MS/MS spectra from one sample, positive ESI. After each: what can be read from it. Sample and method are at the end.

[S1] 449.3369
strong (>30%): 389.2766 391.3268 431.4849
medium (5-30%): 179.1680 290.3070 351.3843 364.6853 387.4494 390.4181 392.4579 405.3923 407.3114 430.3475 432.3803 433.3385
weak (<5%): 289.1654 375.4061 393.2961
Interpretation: Best ion formula, uncertain: C26H45N2O4+. Much of the strong signal is not assigned to this ion. tR 4829 s.

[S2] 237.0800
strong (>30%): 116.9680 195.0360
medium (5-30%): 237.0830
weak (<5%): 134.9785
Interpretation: Probably not a sample metabolite as such: calcium adduct ion, CaC8H21O3S+. tR 4859 s.

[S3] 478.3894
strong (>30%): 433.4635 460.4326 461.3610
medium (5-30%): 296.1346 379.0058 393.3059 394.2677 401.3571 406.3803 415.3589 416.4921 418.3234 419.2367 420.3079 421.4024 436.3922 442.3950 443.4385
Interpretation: Best ion formula, uncertain: C29H52NO4+. Much of the strong signal is not assigned to this ion. tR 4833 s.

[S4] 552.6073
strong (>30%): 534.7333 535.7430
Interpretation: Best ion formula, uncertain: C37H78NO+. A better scan would help confirm this. tR 4822 s.

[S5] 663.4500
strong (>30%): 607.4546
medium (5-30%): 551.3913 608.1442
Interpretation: The ion is C42H64O4P+. A better scan would help confirm this. Much of the strong signal is not assigned to this ion. tR 4855 s.

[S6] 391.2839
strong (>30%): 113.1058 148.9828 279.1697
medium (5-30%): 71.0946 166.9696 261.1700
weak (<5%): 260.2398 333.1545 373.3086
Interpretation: Best ion formula, uncertain: C24H39O4+. A better scan would help confirm this. Much of the strong signal is not assigned to this ion. tR 4850 s.

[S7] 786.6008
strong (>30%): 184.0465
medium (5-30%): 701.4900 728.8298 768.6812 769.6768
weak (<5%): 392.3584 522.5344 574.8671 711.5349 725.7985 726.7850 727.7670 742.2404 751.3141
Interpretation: Best ion formula, uncertain: C44H85NO8P+. tR 4839 s.

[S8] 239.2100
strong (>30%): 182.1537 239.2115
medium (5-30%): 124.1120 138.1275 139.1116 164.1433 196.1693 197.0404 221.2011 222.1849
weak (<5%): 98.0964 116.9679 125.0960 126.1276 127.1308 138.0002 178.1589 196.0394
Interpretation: C14H27N2O+; most likely C14H26N2O as [M+H]+. No structure assigned. tR 4850 s.
Peak formulas, by exact mass: m/z 98.0964 C6H12N+ | m/z 124.1120 C8H14N+ | m/z 125.0960 C8H13O+ | m/z 126.1276 C8H16N+ | m/z 138.1275 C9H16N+ | m/z 139.1116 C9H15O+ | m/z 164.1433 C11H18N+ | m/z 178.1589 C12H20N+ | m/z 182.1537 C11H20NO+ | m/z 196.1693 C12H22NO+ | m/z 221.2011 C14H25N2+ | m/z 222.1849 C14H24NO+ | m/z 239.2115 C14H27N2O+ precursor

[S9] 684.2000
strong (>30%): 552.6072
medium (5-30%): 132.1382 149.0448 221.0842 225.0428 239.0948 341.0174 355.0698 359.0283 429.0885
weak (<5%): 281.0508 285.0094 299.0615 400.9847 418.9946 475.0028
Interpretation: Likely siloxane background ion. tR 4867 s.

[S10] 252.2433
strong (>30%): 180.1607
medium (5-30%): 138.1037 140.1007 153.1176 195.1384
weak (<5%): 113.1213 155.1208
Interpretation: The ion is C15H30N3+. A better scan would help confirm this. tR 4827 s.

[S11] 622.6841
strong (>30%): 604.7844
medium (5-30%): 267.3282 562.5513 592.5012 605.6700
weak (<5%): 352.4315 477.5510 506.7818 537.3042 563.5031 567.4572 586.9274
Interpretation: Likely inorganic or metal-containing ion. A better scan would help confirm this. tR 4811 s.

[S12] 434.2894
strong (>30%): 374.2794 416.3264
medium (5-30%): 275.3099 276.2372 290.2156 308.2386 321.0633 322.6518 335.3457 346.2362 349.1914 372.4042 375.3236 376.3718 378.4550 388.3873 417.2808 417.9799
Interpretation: Best ion formula, uncertain: C25H40NO5+. Much of the strong signal is not assigned to this ion. tR 4819 s.

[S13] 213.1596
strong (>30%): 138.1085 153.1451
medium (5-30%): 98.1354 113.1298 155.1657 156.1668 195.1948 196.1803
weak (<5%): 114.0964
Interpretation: The ion is C11H21N2O2+. A better scan would help confirm this. Much of the strong signal is not assigned to this ion. tR 4851 s.

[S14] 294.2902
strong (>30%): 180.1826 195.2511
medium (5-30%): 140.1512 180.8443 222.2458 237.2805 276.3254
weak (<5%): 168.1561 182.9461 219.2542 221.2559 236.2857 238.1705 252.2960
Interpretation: The ion is C18H36N3+. A better scan would help confirm this. Much of the strong signal is not assigned to this ion. tR 4812 s.

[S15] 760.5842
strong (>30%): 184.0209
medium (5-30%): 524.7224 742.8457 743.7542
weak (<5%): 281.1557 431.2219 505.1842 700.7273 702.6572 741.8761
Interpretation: The ion is C42H83NO8P+. tR 4861 s.

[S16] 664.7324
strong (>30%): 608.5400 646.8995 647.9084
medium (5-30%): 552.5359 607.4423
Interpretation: Likely inorganic or metal-containing ion. tR 4849 s.

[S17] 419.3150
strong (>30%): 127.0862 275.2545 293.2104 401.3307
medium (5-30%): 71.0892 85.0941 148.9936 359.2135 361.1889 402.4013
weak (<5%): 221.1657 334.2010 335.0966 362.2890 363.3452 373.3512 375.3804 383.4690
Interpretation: Best ion formula, uncertain: C26H43O4+. A better scan would help confirm this. Much of the strong signal is not assigned to this ion. tR 4815 s.

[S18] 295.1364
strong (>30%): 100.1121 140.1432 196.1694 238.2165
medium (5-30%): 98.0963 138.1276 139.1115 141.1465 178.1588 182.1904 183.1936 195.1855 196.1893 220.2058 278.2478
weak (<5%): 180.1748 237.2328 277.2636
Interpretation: Low-mass fragments fit 100.1121 C6H14N+, 98.0963 C6H12N+. tR 4868 s.

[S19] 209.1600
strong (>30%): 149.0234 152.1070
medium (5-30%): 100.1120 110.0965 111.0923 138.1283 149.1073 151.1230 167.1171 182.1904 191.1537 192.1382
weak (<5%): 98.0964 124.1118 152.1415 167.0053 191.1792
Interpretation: No annotation. tR 4864 s.

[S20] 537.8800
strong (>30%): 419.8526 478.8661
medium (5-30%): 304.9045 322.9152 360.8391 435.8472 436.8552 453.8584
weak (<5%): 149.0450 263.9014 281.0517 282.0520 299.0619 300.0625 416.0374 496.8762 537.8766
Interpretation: Likely inorganic or metal-containing ion. tR 4834 s.

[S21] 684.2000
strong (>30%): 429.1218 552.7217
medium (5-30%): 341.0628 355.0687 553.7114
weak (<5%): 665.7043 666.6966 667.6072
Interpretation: Likely siloxane background ion. A better scan would help confirm this. tR 4809 s.

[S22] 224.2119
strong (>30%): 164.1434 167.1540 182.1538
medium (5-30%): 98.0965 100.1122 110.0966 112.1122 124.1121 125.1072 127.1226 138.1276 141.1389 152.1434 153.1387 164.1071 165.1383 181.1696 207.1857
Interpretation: C13H26N3+; most likely C13H25N3 as [M+H]+. No structure assigned. tR 4851 s.
Possible structures for C13H25N3 [M+H]+ (probability): CC(C)C1N2CC3(C)CN1CC(C)(C2)C3N 0.11 | none of these 0.89
Peak formulas, by exact mass: m/z 98.0965 C6H12N+ | m/z 100.1122 C6H14N+ | m/z 110.0966 C7H12N+ | m/z 112.1122 C7H14N+ | m/z 124.1121 C8H14N+ | m/z 125.1072 C7H13N2+ | m/z 127.1226 C7H15N2+ | m/z 138.1276 C9H16N+ | m/z 141.1389 C8H17N2+ | m/z 152.1434 C10H18N+ | m/z 153.1387 C9H17N2+ | m/z 164.1434 C11H18N+ | m/z 165.1383 C10H17N2+ | m/z 167.1540 C10H19N2+ | m/z 181.1696 C11H21N2+ | m/z 207.1857 C13H23N2+

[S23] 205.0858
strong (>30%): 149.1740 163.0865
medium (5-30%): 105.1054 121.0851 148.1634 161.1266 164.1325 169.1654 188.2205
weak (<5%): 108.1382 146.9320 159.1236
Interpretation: Best ion formula, uncertain: C12H13O3+. A better scan would help confirm this. Much of the strong signal is not assigned to this ion. tR 4853 s.

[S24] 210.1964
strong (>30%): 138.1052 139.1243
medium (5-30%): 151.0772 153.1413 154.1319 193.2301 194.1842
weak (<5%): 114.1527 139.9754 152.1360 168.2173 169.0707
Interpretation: The ion is C12H24N3+. A better scan would help confirm this. tR 4828 s.

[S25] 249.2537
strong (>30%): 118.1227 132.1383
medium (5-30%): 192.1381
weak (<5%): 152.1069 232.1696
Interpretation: Low-mass fragments fit 132.1383 C7H18NO+, 118.1227 C6H16NO+. tR 4827 s.

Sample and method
Source: Homo sapiens
Acquired on: LTQ Orbitrap Velos
Time: 0 h
Method: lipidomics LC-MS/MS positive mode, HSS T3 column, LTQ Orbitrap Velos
Material: primary human airway epithelial cells
Treatment: mock infection
Study: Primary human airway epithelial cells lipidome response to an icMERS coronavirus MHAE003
